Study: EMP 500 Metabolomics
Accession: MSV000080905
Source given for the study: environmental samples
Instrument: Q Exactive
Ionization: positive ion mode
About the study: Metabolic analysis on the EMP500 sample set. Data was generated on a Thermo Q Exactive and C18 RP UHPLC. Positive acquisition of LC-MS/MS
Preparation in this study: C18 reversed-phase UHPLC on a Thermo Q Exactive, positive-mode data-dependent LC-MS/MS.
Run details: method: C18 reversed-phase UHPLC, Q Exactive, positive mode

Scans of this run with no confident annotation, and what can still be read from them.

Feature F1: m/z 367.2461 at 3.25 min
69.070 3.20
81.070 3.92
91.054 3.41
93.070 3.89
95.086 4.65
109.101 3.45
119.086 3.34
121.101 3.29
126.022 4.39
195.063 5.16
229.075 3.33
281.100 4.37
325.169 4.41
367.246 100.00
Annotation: Tentative composition C21H35O5+. Estimated probability 0.86.
Structure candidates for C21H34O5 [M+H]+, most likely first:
- 0.12 Cortolone, CC12CCC(O)CC1CCC1C2C(=O)CC2(C)C1CCC2(O)C(O)CO
- 0.88 other
Peaks:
- 367.246 C21H35O5+ precursor
- 121.101 C9H13+
- 119.086 C9H11+
- 109.101 C8H13+
- 95.086 C7H11+
- 93.070 C7H9+
- 91.054 C7H7+
- 81.070 C6H9+
- 69.070 C5H9+

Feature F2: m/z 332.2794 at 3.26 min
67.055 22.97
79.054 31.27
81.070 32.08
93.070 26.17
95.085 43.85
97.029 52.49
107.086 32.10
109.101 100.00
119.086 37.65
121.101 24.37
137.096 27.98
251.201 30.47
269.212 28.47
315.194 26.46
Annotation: C18H38NO4+; most likely C18H34O4 as [M+NH4]+. No structure assigned. Estimated probability 0.82.
Peaks:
- 269.212 C16H29O3+ (C2H9NO lost)
- 251.201 C16H27O2+ (C2H11NO2 lost)
- 137.096 C9H13O+
- 121.101 C9H13+
- 119.086 C9H11+
- 109.101 C8H13+
- 107.086 C8H11+
- 97.029 C5H5O2+
- 95.085 C7H11+
- 93.070 C7H9+
- 81.070 C6H9+
- 79.054 C6H7+
- 67.055 C5H7+

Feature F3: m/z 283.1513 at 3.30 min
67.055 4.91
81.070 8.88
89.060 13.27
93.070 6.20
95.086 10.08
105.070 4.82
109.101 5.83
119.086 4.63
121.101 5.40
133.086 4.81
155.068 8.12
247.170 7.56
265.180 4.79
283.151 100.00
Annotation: C13H24NaO5+; most likely C13H24O5 as [M+Na]+. No structure assigned. This ion alone may not settle the call. Estimated probability 0.77.
Peaks:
- 283.151 C13H24NaO5+ precursor
- 155.068 C6H12NaO3+
- 133.086 C6H13O3+
- 121.101 C9H13+
- 119.086 C9H11+
- 109.101 C8H13+
- 105.070 C8H9+
- 95.086 C7H11+
- 93.070 C7H9+
- 89.060 C4H9O2+
- 81.070 C6H9+
- 67.055 C5H7+

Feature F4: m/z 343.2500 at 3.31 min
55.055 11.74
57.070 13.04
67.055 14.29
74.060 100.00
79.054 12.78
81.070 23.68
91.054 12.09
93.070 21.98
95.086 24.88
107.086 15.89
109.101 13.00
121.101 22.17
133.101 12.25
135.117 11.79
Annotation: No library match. No confident formula. By mass alone: 135.117 C10H15+, 133.101 C10H13+, 121.101 C9H13+, 109.101 C8H13+, 107.086 C8H11+, 95.086 C7H11+, 93.070 C7H9+, 91.054 C7H7+, 81.070 C6H9+, 79.054 C6H7+, 74.060 C3H8NO+, 67.055 C5H7+, 57.070 C4H9+, 55.055 C4H7+.

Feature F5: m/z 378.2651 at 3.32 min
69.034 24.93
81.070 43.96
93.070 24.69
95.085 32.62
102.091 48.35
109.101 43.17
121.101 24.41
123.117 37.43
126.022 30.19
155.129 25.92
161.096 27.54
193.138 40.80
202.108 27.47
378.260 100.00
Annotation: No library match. No confident formula. By mass alone: 155.129 C7H15N4+, 123.117 C9H15+, 121.101 C9H13+, 109.101 C8H13+, 95.085 C7H11+, 93.070 C7H9+, 81.070 C6H9+, 69.034 C4H5O+.

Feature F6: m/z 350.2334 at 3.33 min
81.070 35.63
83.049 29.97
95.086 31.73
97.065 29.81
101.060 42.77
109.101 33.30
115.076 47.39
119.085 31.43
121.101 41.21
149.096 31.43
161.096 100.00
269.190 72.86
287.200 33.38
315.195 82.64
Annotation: Tentative composition C20H32NO4+. Estimated probability 0.83.
Peaks:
- 315.195 C20H27O3+ (H2O + NH3 lost)
- 287.200 C19H27O2+ (CH5NO2 lost)
- 269.190 C19H25O+ (CH7NO3 lost)
- 161.096 C11H13O+
- 149.096 C10H13O+
- 121.101 C9H13+
- 119.085 C9H11+
- 115.076 C6H11O2+
- 109.101 C8H13+
- 101.060 C5H9O2+
- 97.065 C6H9O+
- 95.086 C7H11+
- 83.049 C5H7O+
- 81.070 C6H9+

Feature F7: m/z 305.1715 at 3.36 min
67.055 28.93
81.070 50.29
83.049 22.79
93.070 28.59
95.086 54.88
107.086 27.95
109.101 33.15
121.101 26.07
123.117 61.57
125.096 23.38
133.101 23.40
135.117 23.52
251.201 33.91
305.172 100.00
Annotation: Tentative composition C16H26NaO4+. This scan alone may not settle the call. Estimated probability 0.80.
Peaks:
- 305.172 C16H26NaO4+ precursor
- 135.117 C10H15+
- 133.101 C10H13+
- 125.096 C8H13O+
- 123.117 C9H15+
- 121.101 C9H13+
- 109.101 C8H13+
- 107.086 C8H11+
- 95.086 C7H11+
- 93.070 C7H9+
- 83.049 C5H7O+
- 81.070 C6H9+
- 67.055 C5H7+

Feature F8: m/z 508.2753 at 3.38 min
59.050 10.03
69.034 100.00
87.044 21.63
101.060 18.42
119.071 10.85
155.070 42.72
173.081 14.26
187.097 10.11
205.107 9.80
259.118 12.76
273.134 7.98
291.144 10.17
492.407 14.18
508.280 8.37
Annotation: Tentative composition C23H42NO11+. Estimated probability 0.61.
Structure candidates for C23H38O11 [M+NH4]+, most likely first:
- 0.13 CCOC(=O)CC(C)OC(=O)CC(C)OC(=O)CC(C)OC(=O)CC(C)OC(=O)CC(C)OC (in silico)
- 0.87 other
Peaks:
- 508.280 C23H42NO11+ precursor
- 291.144 C13H23O7+
- 273.134 C13H21O6+
- 259.118 C12H19O6+
- 205.107 C9H17O5+
- 187.097 C9H15O4+
- 173.081 C8H13O4+
- 155.070 C8H11O3+
- 119.071 C5H11O3+
- 101.060 C5H9O2+
- 87.044 C4H7O2+
- 69.034 C4H5O+
- 59.050 C3H7O+

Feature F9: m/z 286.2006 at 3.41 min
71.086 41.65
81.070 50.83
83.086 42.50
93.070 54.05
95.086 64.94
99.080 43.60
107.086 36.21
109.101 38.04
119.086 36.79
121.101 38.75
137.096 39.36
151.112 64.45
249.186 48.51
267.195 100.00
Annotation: Tentative composition C15H28NO4+. This scan alone may not settle the call. Estimated probability 0.80.
Peaks:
- 151.112 C10H15O+
- 137.096 C9H13O+
- 121.101 C9H13+
- 119.086 C9H11+
- 109.101 C8H13+
- 107.086 C8H11+
- 99.080 C6H11O+
- 95.086 C7H11+
- 93.070 C7H9+
- 83.086 C6H11+
- 81.070 C6H9+
- 71.086 C5H11+

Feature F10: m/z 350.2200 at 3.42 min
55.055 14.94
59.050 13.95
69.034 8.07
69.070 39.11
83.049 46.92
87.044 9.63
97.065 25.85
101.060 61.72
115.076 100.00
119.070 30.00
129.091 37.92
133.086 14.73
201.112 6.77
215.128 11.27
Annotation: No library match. No confident formula. By mass alone: 119.070 C5H11O3+, 115.076 C6H11O2+, 101.060 C5H9O2+, 97.065 C6H9O+, 87.044 C4H7O2+, 83.049 C5H7O+, 69.070 C5H9+, 69.034 C4H5O+, 59.050 C3H7O+, 55.055 C4H7+.

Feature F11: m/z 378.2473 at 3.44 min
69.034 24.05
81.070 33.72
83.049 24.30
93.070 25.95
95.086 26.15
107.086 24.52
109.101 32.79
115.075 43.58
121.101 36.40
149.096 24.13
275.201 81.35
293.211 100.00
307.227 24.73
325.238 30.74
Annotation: C18H36NO7+; most likely C18H32O7 as [M+NH4]+. No structure assigned. This scan alone may not settle the call. Estimated probability 0.88.
Peaks:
- 149.096 C10H13O+
- 121.101 C9H13+
- 115.075 C6H11O2+
- 109.101 C8H13+
- 107.086 C8H11+
- 95.086 C7H11+
- 93.070 C7H9+
- 83.049 C5H7O+
- 81.070 C6H9+
- 69.034 C4H5O+

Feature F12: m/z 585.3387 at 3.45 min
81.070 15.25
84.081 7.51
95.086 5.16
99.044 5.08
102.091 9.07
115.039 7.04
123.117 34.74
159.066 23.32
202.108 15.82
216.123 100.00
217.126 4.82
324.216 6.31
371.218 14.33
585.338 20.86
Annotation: Tentative composition C29H49N2O10+. Estimated probability 0.58.
Peaks:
- 585.338 C29H49N2O10+ precursor
- 371.218 C18H31N2O6+
- 324.216 C18H30NO4+
- 216.123 C10H18NO4+
- 202.108 C9H16NO4+
- 159.066 C7H11O4+
- 123.117 C9H15+
- 115.039 C5H7O3+
- 102.091 C5H12NO+
- 99.044 C5H7O2+
- 95.086 C7H11+
- 84.081 C5H10N+
- 81.070 C6H9+

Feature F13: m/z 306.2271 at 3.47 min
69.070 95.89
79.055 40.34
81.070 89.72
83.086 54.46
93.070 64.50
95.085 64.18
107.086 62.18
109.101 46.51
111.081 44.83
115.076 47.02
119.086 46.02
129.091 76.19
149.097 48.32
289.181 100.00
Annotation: Tentative composition C15H32NO5+. This ion alone may not settle the call. Estimated probability 0.88.
Peaks:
- 149.097 C10H13O+
- 129.091 C7H13O2+
- 119.086 C9H11+
- 115.076 C6H11O2+
- 111.081 C7H11O+
- 109.101 C8H13+
- 107.086 C8H11+
- 95.085 C7H11+
- 93.070 C7H9+
- 83.086 C6H11+
- 81.070 C6H9+
- 79.055 C6H7+
- 69.070 C5H9+

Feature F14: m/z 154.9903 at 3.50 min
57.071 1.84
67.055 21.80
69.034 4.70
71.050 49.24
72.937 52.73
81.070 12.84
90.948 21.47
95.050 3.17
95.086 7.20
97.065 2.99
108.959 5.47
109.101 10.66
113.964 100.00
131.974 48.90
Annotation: Likely inorganic or metal-containing ion. Estimated probability 0.80.

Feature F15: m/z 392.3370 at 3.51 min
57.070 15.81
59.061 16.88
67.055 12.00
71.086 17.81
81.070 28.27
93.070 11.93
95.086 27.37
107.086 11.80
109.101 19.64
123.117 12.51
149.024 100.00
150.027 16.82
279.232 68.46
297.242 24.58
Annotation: Tentative composition C21H46NO5+. This ion alone may not settle the call. Estimated probability 0.53.
Peaks:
- 297.242 C18H33O3+ (C3H13NO2 lost)
- 279.232 C18H31O2+
- 123.117 C9H15+
- 109.101 C8H13+
- 107.086 C8H11+
- 95.086 C7H11+
- 93.070 C7H9+
- 81.070 C6H9+
- 71.086 C5H11+
- 67.055 C5H7+
- 57.070 C4H9+

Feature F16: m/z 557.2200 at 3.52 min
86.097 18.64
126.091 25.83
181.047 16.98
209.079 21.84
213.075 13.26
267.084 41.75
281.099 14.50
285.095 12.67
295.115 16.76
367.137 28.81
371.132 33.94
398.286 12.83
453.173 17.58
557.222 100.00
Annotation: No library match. No confident formula. By mass alone: 126.091 C7H12NO+, 86.097 C5H12N+. Often a marker: 86.097 (leucine or isoleucine immonium); isomers are possible.

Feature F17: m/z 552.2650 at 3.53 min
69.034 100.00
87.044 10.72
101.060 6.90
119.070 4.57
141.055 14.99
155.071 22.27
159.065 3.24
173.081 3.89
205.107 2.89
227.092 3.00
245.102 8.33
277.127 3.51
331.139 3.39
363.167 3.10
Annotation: [M+NH4]+ of C24H38O13, probably CC(O)CC(=O)OC(C)CC(=O)OC(C)CC(=O)OC(C)CC(=O)OC(C)CC(=O)OC(C)CC(=O)O. Class: Carboxylic acids and derivatives. Estimated probability 0.76.
Structure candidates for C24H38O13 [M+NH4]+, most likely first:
- 0.76 CC(O)CC(=O)OC(C)CC(=O)OC(C)CC(=O)OC(C)CC(=O)OC(C)CC(=O)OC(C)CC(=O)O
- 0.24 other
Peaks:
- 245.102 C11H17O6+
- 155.071 C8H11O3+
- 141.055 C7H9O3+
- 119.070 C5H11O3+
- 101.060 C5H9O2+
- 87.044 C4H7O2+
- 69.034 C4H5O+

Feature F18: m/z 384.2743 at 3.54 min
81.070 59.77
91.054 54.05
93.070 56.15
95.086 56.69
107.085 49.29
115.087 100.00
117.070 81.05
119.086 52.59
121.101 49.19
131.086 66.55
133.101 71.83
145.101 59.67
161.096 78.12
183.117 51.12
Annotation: Composition C21H38NO5+; not identified further. Estimated probability 0.99.
Peaks:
- 183.117 C14H15+
- 161.096 C11H13O+
- 145.101 C11H13+
- 133.101 C10H13+
- 131.086 C10H11+
- 121.101 C9H13+
- 119.086 C9H11+
- 117.070 C9H9+
- 107.085 C8H11+
- 95.086 C7H11+
- 93.070 C7H9+
- 91.054 C7H7+
- 81.070 C6H9+

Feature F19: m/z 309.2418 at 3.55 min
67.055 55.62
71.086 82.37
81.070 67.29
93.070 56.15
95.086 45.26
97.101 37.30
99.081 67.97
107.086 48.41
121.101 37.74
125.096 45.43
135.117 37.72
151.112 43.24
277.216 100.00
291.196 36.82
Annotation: A weak lead: FA 18:3;O methyl ester, C19H32O3, [M+H]+. Estimated probability 0.62.
Peaks:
- 277.216 C18H29O2+ (CH4O lost)
- 151.112 C10H15O+
- 135.117 C10H15+
- 125.096 C8H13O+
- 121.101 C9H13+
- 107.086 C8H11+
- 99.081 C6H11O+
- 97.101 C7H13+
- 95.086 C7H11+
- 93.070 C7H9+
- 81.070 C6H9+
- 71.086 C5H11+
- 67.055 C5H7+

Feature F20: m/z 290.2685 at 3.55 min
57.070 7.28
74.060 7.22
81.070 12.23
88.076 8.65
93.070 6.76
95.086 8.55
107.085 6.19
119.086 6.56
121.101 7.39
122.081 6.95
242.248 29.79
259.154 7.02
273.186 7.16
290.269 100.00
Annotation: Composition C16H36NO3+; not identified further. This scan alone may not settle the call. Estimated probability 0.93.
Structure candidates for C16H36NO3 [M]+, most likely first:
- 0.30 dodecyl-hydroxy-bis(2-hydroxyethyl)azanium, CCCCCCCCCCCC[N+](O)(CCO)CCO
- 0.70 other
Peaks:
- 290.269 C16H36NO3+ precursor
- 242.248 C15H32NO+ (CH4O2 lost)
- 122.081 C4H12NO3+
- 121.101 C9H13+
- 119.086 C9H11+
- 107.085 C8H11+
- 95.086 C7H11+
- 93.070 C7H9+
- 88.076 C4H10NO+
- 81.070 C6H9+
- 74.060 C3H8NO+
- 57.070 C4H9+

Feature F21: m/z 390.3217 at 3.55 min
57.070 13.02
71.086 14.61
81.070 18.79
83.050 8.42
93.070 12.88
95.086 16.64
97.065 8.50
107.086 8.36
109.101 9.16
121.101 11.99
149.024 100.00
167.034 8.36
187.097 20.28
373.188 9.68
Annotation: C21H44NO5+; most likely C21H40O5 as [M+NH4]+. No structure assigned. Estimated probability 0.75.
Peaks:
- 187.097 C9H15O4+
- 121.101 C9H13+
- 109.101 C8H13+
- 107.086 C8H11+
- 97.065 C6H9O+
- 95.086 C7H11+
- 93.070 C7H9+
- 83.050 C5H7O+
- 81.070 C6H9+
- 71.086 C5H11+
- 57.070 C4H9+

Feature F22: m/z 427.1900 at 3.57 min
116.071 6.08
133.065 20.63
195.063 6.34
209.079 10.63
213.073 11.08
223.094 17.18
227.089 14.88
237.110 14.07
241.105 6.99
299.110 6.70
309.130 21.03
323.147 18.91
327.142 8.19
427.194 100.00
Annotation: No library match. No confident formula. By mass alone: 116.071 C5H10NO2+.

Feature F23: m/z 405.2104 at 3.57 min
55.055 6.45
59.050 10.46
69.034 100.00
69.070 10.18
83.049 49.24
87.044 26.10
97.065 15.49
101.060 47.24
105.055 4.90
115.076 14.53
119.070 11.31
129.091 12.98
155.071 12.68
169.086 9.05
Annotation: Tentative composition C19H33O9+. Estimated probability 0.51.
Peaks:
- 169.086 C9H13O3+
- 155.071 C8H11O3+
- 129.091 C7H13O2+
- 119.070 C5H11O3+
- 115.076 C6H11O2+
- 105.055 C4H9O3+
- 101.060 C5H9O2+
- 97.065 C6H9O+
- 87.044 C4H7O2+
- 83.049 C5H7O+
- 69.070 C5H9+
- 69.034 C4H5O+
- 59.050 C3H7O+
- 55.055 C4H7+

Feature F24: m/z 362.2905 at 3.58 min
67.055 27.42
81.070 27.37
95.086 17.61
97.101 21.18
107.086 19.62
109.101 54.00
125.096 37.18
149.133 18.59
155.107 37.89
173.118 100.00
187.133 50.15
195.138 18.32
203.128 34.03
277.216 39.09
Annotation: C19H40NO5+; most likely C19H36O5 as [M+NH4]+. No structure assigned. Class: Fatty Acyls. Estimated probability 0.99.
Peaks:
- 277.216 C18H29O2+ (CH11NO3 lost)
- 203.128 C10H19O4+
- 195.138 C12H19O2+
- 187.133 C10H19O3+
- 173.118 C9H17O3+
- 155.107 C9H15O2+
- 149.133 C11H17+
- 125.096 C8H13O+
- 109.101 C8H13+
- 107.086 C8H11+
- 97.101 C7H13+
- 95.086 C7H11+
- 81.070 C6H9+
- 67.055 C5H7+

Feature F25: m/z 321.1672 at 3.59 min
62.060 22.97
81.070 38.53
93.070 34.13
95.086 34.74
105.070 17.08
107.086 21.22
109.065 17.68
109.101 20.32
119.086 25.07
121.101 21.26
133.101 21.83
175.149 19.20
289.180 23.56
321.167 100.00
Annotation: C16H26NaO5+; most likely C16H26O5 as [M+Na]+. No structure assigned. Estimated probability 0.88.
Structure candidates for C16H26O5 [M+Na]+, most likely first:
- 0.10 CC1CCC2C(C)C(O)OC3OC4(C)CCC1C32COO4
- 0.06 Artemether, COC1OC2OC3(C)CCC4C(C)CCC(C1C)C24OO3
- 0.84 other
Peaks:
- 321.167 C16H26NaO5+ precursor
- 175.149 C13H19+
- 133.101 C10H13+
- 121.101 C9H13+
- 119.086 C9H11+
- 109.101 C8H13+
- 109.065 C7H9O+
- 107.086 C8H11+
- 105.070 C8H9+
- 95.086 C7H11+
- 93.070 C7H9+
- 81.070 C6H9+

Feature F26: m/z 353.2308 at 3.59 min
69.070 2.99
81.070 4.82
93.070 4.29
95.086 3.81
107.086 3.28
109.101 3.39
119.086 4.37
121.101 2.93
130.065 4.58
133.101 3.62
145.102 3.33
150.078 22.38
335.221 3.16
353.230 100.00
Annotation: Tentative composition C20H33O5+. Estimated probability 0.76.
Peaks:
- 353.230 C20H33O5+ precursor
- 335.221 C20H31O4+ (H2O lost)
- 145.102 C11H13+
- 133.101 C10H13+
- 121.101 C9H13+
- 119.086 C9H11+
- 109.101 C8H13+
- 107.086 C8H11+
- 95.086 C7H11+
- 93.070 C7H9+
- 81.070 C6H9+
- 69.070 C5H9+

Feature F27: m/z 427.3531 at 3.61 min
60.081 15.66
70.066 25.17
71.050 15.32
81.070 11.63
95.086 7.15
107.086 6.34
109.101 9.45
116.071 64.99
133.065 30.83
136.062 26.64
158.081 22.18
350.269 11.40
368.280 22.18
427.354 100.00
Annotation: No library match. No confident formula. Neutral losses: C3H9N to 368.280. By mass alone: 116.071 C5H10NO2+, 109.101 C8H13+, 107.086 C8H11+, 95.086 C7H11+, 81.070 C6H9+, 71.050 C4H7O+, 70.066 C4H8N+, 60.081 C3H10N+. Often a marker: 70.066 (proline immonium); isomers are possible.

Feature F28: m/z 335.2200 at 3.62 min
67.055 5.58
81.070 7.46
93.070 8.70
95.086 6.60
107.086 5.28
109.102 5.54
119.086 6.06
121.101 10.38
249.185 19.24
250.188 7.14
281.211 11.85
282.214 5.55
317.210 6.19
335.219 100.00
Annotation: Tentative composition C18H32NaO4+. Estimated probability 0.84.
Peaks:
- 335.219 C18H32NaO4+ precursor
- 317.210 C18H30NaO3+ (H2O lost)
- 281.211 C17H29O3+ (CH3NaO lost)
- 249.185 C16H25O2+ (C2H7NaO2 lost)
- 121.101 C9H13+
- 119.086 C9H11+
- 109.102 C8H13+
- 107.086 C8H11+
- 95.086 C7H11+
- 93.070 C7H9+
- 81.070 C6H9+
- 67.055 C5H7+

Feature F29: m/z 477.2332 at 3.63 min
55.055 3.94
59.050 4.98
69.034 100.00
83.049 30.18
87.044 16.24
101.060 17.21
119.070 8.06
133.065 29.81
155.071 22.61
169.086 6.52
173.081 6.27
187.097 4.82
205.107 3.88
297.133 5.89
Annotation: C22H37O11+; most likely C22H36O11 as [M+H]+. No structure assigned. Class: Carboxylic acids and derivatives. Estimated probability 0.88.
Peaks:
- 297.133 C15H21O6+
- 187.097 C9H15O4+
- 173.081 C8H13O4+
- 169.086 C9H13O3+
- 155.071 C8H11O3+
- 133.065 C9H9O+
- 119.070 C5H11O3+
- 101.060 C5H9O2+
- 87.044 C4H7O2+
- 83.049 C5H7O+
- 69.034 C4H5O+
- 59.050 C3H7O+
